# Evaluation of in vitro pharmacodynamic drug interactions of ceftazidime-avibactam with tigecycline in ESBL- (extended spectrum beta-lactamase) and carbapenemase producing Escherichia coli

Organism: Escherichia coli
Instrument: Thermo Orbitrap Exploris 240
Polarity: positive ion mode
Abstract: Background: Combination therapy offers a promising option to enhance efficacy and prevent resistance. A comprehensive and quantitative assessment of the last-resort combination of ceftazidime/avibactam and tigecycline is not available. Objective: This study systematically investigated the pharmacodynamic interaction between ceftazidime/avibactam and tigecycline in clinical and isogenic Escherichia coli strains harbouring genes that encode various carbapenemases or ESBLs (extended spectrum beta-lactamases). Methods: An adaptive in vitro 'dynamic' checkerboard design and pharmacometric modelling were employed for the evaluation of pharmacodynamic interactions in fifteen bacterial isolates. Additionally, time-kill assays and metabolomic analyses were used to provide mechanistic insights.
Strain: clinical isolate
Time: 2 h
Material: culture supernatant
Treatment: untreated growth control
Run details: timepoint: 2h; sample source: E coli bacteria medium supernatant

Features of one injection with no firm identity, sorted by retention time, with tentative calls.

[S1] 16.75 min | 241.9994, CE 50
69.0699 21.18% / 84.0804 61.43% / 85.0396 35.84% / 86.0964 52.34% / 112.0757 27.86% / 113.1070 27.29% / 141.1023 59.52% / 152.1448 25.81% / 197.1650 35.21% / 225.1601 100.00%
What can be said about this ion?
Unassigned.

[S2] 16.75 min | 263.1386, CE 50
70.0650 100.00% (C4H8N+) / 86.0967 3.45% / 95.0382 2.64% / 209.1993 2.86%
What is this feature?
Ion C14H19N2O3+, likely [M+H]+ of C14H18N2O3; structure open. This scan alone may not settle the call.
Ranked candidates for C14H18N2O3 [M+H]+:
- Prolylyphenylalanine, O=C(O)C(Cc1ccccc1)NC(=O)C1CCCN1 0.29
- something else 0.71

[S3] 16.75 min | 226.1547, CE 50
70.0651 77.54% (C4H8N+) / 84.0448 15.52% (C4H6NO+) / 84.0807 32.64% (C5H10N+) / 125.0708 71.58% (C6H9N2O+) / 128.9699 16.92% / 174.9749 15.67% / 202.9711 18.88% / 209.1284 100.00% (C11H17N2O2+ (loss of NH3)) / 220.9827 30.98% / 226.1558 26.56% (C11H20N3O2+ (precursor))
Best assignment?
Ion C11H20N3O2+, likely [M+H]+ of C11H19N3O2; structure open. The spectrum may be mixed.
Ranked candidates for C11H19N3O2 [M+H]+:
- NCCCCC1NC(=O)C2CCCN2C1=O 0.30
- something else 0.70

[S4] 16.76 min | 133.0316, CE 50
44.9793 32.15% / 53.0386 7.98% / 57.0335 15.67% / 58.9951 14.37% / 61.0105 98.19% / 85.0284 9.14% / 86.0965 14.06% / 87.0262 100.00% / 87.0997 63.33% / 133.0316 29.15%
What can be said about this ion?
Mass differences fit CH2O2 to 87.0262. Fragments with one fitting formula: 85.0284 C4H5O2+, 57.0335 C3H5O+, 53.0386 C4H5+. The spectrum may be mixed.

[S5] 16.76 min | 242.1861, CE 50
69.0699 19.89% (C5H9+) / 84.0807 81.01% (C5H10N+) / 85.0397 45.85% (C3H5N2O+) / 86.0966 55.62% (C5H12N+) / 96.0812 20.36% (C6H10N+) / 112.0758 27.27% (C6H10NO+) / 113.1074 33.23% (C6H13N2+) / 141.1028 51.32% (C7H13N2O+) / 197.1651 38.21% (C11H21N2O+ (loss of CH3NO)) / 225.1596 100.00% (C12H21N2O2+ (loss of NH3))
What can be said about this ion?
Ion C12H24N3O2+, likely [M+H]+ of C12H23N3O2; structure open. The spectrum may be mixed.
Ranked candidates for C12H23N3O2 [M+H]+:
- 3-(4-aminobutyl)-6-(2-methylpropyl)piperazine-2,5-dione, CC(C)CC1NC(=O)C(CCCCN)NC1=O 0.34
- 3-(4-aminobutyl)-6-[(2S)-butan-2-yl]piperazine-2,5-dione, CCC(C)C1NC(=O)C(CCCCN)NC1=O (in silico) 0.12
- something else 0.54

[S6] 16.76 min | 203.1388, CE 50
76.0115 19.37% / 84.0809 20.39% (C5H10N+) / 86.0961 100.00% (C5H12N+) / 91.0548 19.91% (C7H7+) / 132.1016 26.49% (C6H14NO2+ (loss of C3H5NO))
What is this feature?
Ion C9H19N2O3+, likely [M+H]+ of C9H18N2O3; structure open. Likely class: Carboxylic acids and derivatives.
Ranked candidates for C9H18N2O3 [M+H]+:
- Ala-Ile, CCC(C)C(NC(=O)C(C)N)C(=O)O 0.30
- Ala-Leu, CC(C)CC(NC(=O)C(C)N)C(=O)O 0.05
- Leu-ala, CC(C)CC(N)C(=O)NC(C)C(=O)O 0.04
- something else 0.61

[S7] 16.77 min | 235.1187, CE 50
70.0651 29.76% (C4H8N+ pyrrolinium (proline/pyrrolidine immonium)) / 82.0526 20.74% / 110.0713 100.00% (C5H8N3+ histidine immonium) / 235.1194 75.34% (C11H15N4O2+ (precursor))
What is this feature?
[M+H]+ of C11H14N4O2, probably Cyclo(his-pro), O=C1C(Cc2cnc[nH]2)N=C(O)C2CCCN12. Likely class: Carboxylic acids and derivatives.
Ranked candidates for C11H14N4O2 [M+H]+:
- Cyclo(his-pro), O=C1C(Cc2cnc[nH]2)N=C(O)C2CCCN12 0.85
- something else 0.15

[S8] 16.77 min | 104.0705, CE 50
43.0176 2.96% / 56.0494 100.00% (C3H6N+ (loss of CH4O2)) / 57.0334 6.37% (C3H5O+ (loss of CH5NO)) / 58.0650 17.14% (C3H8N+ (loss of CH2O2)) / 61.0105 50.49% / 74.0600 5.35% (C3H8NO+ (loss of CH2O)) / 86.0601 3.53% / 87.0442 5.91% (C4H7O2+ (loss of NH3)) / 87.0992 4.62% / 104.0708 6.82% (C4H10NO2+ (precursor))
Which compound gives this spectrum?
Ion C4H10NO2+, likely [M+H]+ of C4H9NO2; structure open.
Ranked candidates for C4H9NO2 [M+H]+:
- (3-aminooxetan-3-yl)methanol, NC1(CO)COC1 0.11
- something else 0.89

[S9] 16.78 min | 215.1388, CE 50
56.0494 1.29% / 70.0650 100.00% (C4H8N+) / 72.0806 2.43% / 116.0701 2.00% / 132.0655 1.69% / 187.1227 1.18% / 215.1394 2.80% (C10H19N2O3+ (precursor))
Which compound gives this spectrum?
[M+H]+ of C10H18N2O3; probably H-Pro-Val-OH, CC(C)C(NC(=O)C1CCCN1)C(=O)O or a near isomer.
Ranked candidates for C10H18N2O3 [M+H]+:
- H-Pro-Val-OH, CC(C)C(NC(=O)C1CCCN1)C(=O)O 0.78
- something else 0.22

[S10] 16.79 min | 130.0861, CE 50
56.0494 5.39% (C3H6N+ (loss of C3H6O2)) / 84.0443 20.69% (C4H6NO+ (loss of C2H6O)) / 84.0806 100.00% (C5H10N+ (loss of CH2O2)) / 130.0861 23.08% (C6H12NO2+ (precursor))
Annotation?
Tentatively Pipecolic acid, O=C(O)C1CCCCN1 (C6H11NO2, [M+H]+). Likely class: Carboxylic acids and derivatives.
Ranked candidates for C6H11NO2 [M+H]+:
- Pipecolic acid, O=C(O)C1CCCCN1 0.70
- something else 0.30

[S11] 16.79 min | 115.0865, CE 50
65.8869 1.71% / 70.0650 100.00% (C4H8N+ (loss of CH3NO)) / 97.0759 4.41% (C5H9N2+ (loss of H2O)) / 115.0862 12.59% (C5H11N2O+ (precursor))
Best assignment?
The ion is C5H11N2O+.
Ranked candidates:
- Ornithine, NCCCC(N)C(=O)O as [M+H-H2O]+ 0.30
- prolinamide, NC(=O)C1CCCN1 as [M+H]+ 0.06
- 3-aminopiperidin-2-one, NC1CCCNC1=O as [M+H]+ 0.03
- something else 0.61

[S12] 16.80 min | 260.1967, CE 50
84.0806 100.00% (C5H10N+) / 86.0963 27.59% (C5H12N+) / 114.9861 6.17% / 130.0867 9.46% (C6H12NO2+) / 147.1130 10.53% (C6H15N2O2+) / 195.1122 6.93%
What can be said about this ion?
Tentatively H-Lys-Leu-OH, CC(C)CC(NC(=O)C(N)CCCCN)C(=O)O or a related isomer (C12H25N3O3, [M+H]+).
Ranked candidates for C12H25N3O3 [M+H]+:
- H-Lys-Leu-OH, CC(C)CC(NC(=O)C(N)CCCCN)C(=O)O 0.55
- Lysyl-Isoleucine, CCC(C)C(NC(=O)C(N)CCCCN)C(=O)O 0.04
- something else 0.41

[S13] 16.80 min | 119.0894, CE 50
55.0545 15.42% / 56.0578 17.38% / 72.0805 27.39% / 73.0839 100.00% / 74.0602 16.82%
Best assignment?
Mass differences fit CH2O2 to 73.0839.

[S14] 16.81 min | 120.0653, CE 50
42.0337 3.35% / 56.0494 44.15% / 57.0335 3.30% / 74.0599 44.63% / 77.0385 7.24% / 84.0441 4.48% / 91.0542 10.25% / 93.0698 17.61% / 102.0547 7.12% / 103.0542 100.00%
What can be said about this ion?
The ion is C4H10NO3+.

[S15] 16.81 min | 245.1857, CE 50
69.0697 7.03% (C5H9+) / 70.0651 9.24% (C4H8N+) / 86.0964 100.00% (C5H12N+) / 98.0601 4.40% (C5H8NO+) / 113.9296 2.12% / 120.0806 5.92% (C8H10N+) / 154.0730 3.70% / 184.9156 2.09%
What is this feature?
Tentatively H-Leu-Ile-OH, CCC(C)C(NC(=O)C(N)CC(C)C)C(=O)O or a related isomer (C12H24N2O3, [M+H]+).

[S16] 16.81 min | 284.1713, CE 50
72.9417 2.65% / 74.0390 2.58% / 83.0605 7.72% (C4H7N2+) / 84.0810 14.40% (C5H10N+) / 93.0443 4.53% (C5H5N2+) / 110.0712 100.00% (C5H8N3+) / 129.1026 4.18% (C6H13N2O+) / 130.0861 3.11% / 156.0766 16.93% (C6H10N3O2+) / 284.1724 2.83% (C12H22N5O3+ (precursor))
What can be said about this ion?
Tentatively Histidinyl-Lysine, NCCCCC(NC(=O)C(N)Cc1c[nH]cn1)C(=O)O or a related isomer (C12H21N5O3, [M+H]+).
Ranked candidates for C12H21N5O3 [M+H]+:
- Histidinyl-Lysine, NCCCCC(NC(=O)C(N)Cc1c[nH]cn1)C(=O)O 0.33
- lysylhistidine, NCCCCC(N)C(=O)NC(Cc1cnc[nH]1)C(=O)O 0.14
- something else 0.53

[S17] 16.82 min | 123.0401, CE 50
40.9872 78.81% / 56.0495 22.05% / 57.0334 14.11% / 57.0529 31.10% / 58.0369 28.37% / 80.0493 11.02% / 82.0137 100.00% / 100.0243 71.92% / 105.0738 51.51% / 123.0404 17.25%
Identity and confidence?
Likely magnesium adduct ion: MgC4H7N2O+. The spectrum may be mixed.

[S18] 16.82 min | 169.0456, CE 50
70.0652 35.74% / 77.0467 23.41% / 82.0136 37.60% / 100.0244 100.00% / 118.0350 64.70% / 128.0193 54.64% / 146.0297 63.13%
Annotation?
Likely magnesium adduct ion: MgC5H9N2O3+.

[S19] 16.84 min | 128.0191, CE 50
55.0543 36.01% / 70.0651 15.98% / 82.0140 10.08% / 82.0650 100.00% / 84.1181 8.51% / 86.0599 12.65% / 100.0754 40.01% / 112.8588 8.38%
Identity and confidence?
Mass differences fit CH2O2 to 82.0140.

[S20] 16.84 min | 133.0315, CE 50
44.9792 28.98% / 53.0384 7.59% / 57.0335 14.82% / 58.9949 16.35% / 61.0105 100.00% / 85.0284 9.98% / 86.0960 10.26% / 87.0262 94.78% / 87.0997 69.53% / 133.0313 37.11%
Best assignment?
Mass differences fit CH2O2 to 87.0262. Fragments with one fitting formula: 85.0284 C4H5O2+, 57.0335 C3H5O+, 53.0384 C4H5+. The spectrum may be mixed.

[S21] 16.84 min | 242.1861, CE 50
84.0806 99.07% (C5H10N+) / 85.0397 39.65% (C3H5N2O+) / 86.0963 84.23% (C5H12N+) / 112.0760 37.77% (C6H10NO+) / 113.1071 42.82% (C6H13N2+) / 141.1025 56.74% (C7H13N2O+) / 152.1437 25.59% (C10H18N+ (loss of C2H6N2O2)) / 197.1650 33.74% (C11H21N2O+ (loss of CH3NO)) / 225.1591 100.00% (C12H21N2O2+ (loss of NH3)) / 242.1861 34.08% (C12H24N3O2+ (precursor))
Best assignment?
Ion C12H24N3O2+, likely [M+H]+ of C12H23N3O2; structure open. The spectrum may be mixed.
Ranked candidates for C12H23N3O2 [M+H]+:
- 3-(4-aminobutyl)-6-(2-methylpropyl)piperazine-2,5-dione, CC(C)CC1NC(=O)C(CCCCN)NC1=O 0.34
- 3-(4-aminobutyl)-6-[(2S)-butan-2-yl]piperazine-2,5-dione, CCC(C)C1NC(=O)C(CCCCN)NC1=O (in silico) 0.12
- something else 0.54

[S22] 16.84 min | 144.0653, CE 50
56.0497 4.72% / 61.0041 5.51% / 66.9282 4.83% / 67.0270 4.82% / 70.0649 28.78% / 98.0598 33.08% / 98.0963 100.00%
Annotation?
Ion C6H10NO3+, likely [M+H]+ of C6H9NO3; structure open. Some main peaks are unassigned, so the spectrum may be mixed. The spectrum may be mixed.

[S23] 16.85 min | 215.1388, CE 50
70.0650 100.00% (C4H8N+) / 72.0809 2.63% / 84.0445 1.49% / 98.0966 1.26% / 132.0658 1.57% / 187.1232 1.51% / 215.1391 2.54% (C10H19N2O3+ (precursor))
Identity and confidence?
[M+H]+ of C10H18N2O3; probably H-Pro-Val-OH, CC(C)C(NC(=O)C1CCCN1)C(=O)O or a near isomer.
Ranked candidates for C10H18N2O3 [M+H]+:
- H-Pro-Val-OH, CC(C)C(NC(=O)C1CCCN1)C(=O)O 0.78
- something else 0.22

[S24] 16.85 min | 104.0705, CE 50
54.9565 2.33% / 56.0493 100.00% (C3H6N+ (loss of CH4O2)) / 57.0336 3.21% / 58.0650 16.91% (C3H8N+ (loss of CH2O2)) / 61.0105 47.56% / 74.0602 5.50% (C3H8NO+ (loss of CH2O)) / 87.0441 5.61% (C4H7O2+ (loss of NH3)) / 87.0997 4.16% / 104.0705 4.50% (C4H10NO2+ (precursor))
Identity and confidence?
Ion C4H10NO2+, likely [M+H]+ of C4H9NO2; structure open.
Ranked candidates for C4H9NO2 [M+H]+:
- (3-aminooxetan-3-yl)methanol, NC1(CO)COC1 0.11
- something else 0.89

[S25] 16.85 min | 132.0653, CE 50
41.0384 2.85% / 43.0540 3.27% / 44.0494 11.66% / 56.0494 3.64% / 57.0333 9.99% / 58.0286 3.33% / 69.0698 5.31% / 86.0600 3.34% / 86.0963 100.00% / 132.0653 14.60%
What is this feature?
The ion is C5H10NO3+. Some main peaks are unassigned, so the spectrum may be mixed. The spectrum may be mixed.

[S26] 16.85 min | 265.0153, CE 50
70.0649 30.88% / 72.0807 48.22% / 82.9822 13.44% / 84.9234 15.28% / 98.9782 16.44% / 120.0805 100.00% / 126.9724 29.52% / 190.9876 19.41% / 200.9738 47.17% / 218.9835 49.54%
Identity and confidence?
Reads as inorganic or metal-containing ion.

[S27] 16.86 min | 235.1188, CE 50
70.0651 34.25% (C4H8N+ pyrrolinium (proline/pyrrolidine immonium)) / 82.0526 20.72% / 83.0603 15.03% (C4H7N2+) / 110.0710 100.00% (C5H8N3+ histidine immonium) / 128.9215 9.99% / 135.0025 8.66% / 156.1184 9.06% / 235.1191 61.38% (C11H15N4O2+ (precursor))
What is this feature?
[M+H]+ of C11H14N4O2, probably Cyclo(his-pro), O=C1C(Cc2cnc[nH]2)N=C(O)C2CCCN12.
Ranked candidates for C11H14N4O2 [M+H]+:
- Cyclo(his-pro), O=C1C(Cc2cnc[nH]2)N=C(O)C2CCCN12 0.84
- something else 0.16

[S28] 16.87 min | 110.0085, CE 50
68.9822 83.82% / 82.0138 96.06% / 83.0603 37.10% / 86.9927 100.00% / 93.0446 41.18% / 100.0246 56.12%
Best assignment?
Likely magnesium adduct ion: MgC3H4NO2+.

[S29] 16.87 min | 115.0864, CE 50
65.0777 1.82% / 70.0650 100.00% (C4H8N+ (loss of CH3NO)) / 97.0761 4.44% (C5H9N2+ (loss of H2O)) / 115.0863 10.84% (C5H11N2O+ (precursor))
Which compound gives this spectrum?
The ion is C5H11N2O+.
Ranked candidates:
- Ornithine, NCCCC(N)C(=O)O as [M+H-H2O]+ 0.30
- prolinamide, NC(=O)C1CCCN1 as [M+H]+ 0.06
- something else 0.64

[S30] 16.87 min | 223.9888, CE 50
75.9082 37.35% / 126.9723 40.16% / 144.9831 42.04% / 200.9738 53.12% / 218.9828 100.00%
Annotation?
Reads as inorganic or metal-containing ion.
